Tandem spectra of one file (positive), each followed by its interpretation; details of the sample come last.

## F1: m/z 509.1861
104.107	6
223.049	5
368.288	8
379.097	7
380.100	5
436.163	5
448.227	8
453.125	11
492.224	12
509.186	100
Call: Low-mass fragments fit 104.107 C5H14NO+. Observed at 2.2 min.

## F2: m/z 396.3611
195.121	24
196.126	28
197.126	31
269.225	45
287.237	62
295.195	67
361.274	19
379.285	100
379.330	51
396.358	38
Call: Unknown. Observed at 2.2 min.

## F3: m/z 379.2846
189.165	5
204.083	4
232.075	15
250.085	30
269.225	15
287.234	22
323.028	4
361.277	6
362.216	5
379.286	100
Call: Ion formula C23H39O4+; adduct and structure open. A better scan would help confirm this. Observed at 2.1 min.

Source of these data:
Source: Mus musculus
Sample: strain: C57BL/6; time: 24 weeks of age; material: sciatic nerve; treatment: high-fat diet plus streptozotocin, diet reversed to control
Study: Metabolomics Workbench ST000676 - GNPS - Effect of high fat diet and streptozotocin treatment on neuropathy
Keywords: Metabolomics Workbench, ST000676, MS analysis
